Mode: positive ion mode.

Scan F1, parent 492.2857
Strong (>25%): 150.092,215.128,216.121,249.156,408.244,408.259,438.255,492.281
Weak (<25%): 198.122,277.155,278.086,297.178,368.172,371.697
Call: Losses from the precursor: 3 H2O to 438.255. No confident formula. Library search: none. Retention 9.2 min.

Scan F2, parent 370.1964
Strong (>25%): 82.065 [C5H8N+],86.098 [C5H12N+],110.061 [C6H8NO+],132.101,138.052,193.094 [C8H14N2NaO2+],215.129 [C11H19O4+],306.181 [C14H25N3NaO3+ (loss of CH2O2 + H2O)],352.191
Weak (<25%): 96.040,98.062,211.101,221.093,267.148 [C14H21NO4+•]
Call: Best ion formula, uncertain: C15H29N3NaO6+. This ion alone may not settle the call. (p = 0.59). Retention 9.4 min.

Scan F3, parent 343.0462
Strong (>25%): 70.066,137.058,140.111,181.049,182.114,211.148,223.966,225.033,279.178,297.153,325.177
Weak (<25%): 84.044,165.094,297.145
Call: Low-mass fragments fit 84.044 C4H6NO+, 70.066 C4H8N+. Often a marker: 84.044 (glutamate or glutamine fragment), 70.066 (proline immonium); isomers are possible. No confident formula. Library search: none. Retention 9.3 min.

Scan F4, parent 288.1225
Strong (>25%): 79.056,103.054 [C8H7+],122.060 [C7H8NO+],131.049 [C9H7O+],224.107 [C15H14NO+ (loss of CH2O2 + H2O)],270.110,288.125 [C16H18NO4+ precursor]
Weak (<25%): 77.041,107.050 [C7H7O+],196.110,206.094,207.101 [C12H15O3+ (loss of C4H3NO)],208.112 [C15H14N+ (loss of CH4O4)],252.108
Call: C16H18NO4+; most likely C16H17NO4 as [M+H]+. No structure assigned. (p = 0.94). Retention 9.3 min.

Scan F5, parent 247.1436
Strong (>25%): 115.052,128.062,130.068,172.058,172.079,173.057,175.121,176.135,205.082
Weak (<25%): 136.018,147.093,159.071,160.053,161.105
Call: No confident formula. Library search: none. Retention 9.3 min.

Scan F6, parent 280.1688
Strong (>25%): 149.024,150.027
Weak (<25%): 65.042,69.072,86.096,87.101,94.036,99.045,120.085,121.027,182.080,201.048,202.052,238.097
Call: Low-mass fragments fit 99.045 C5H7O2+, 86.096 C5H12N+. Often a marker: 86.096 (leucine or isoleucine immonium); isomers are possible. No confident formula. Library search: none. Retention 9.3 min.

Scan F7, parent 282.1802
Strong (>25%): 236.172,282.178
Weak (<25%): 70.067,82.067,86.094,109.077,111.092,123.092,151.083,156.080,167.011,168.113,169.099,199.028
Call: Low-mass fragments fit 123.092 C7H11N2+, 111.092 C6H11N2+. No confident formula. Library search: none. Retention 9.3 min.

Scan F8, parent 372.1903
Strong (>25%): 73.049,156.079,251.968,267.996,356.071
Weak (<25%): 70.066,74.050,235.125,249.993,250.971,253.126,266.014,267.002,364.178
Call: Low-mass fragments fit 70.066 C4H8N+. Often a marker: 70.066 (proline immonium); isomers are possible. No confident formula. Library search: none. Retention 9.3 min.

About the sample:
Source given for the study: vinegar
MS platform: Agilent 5977B,  TripleTOF5600
Material: commercial vinegar
Project: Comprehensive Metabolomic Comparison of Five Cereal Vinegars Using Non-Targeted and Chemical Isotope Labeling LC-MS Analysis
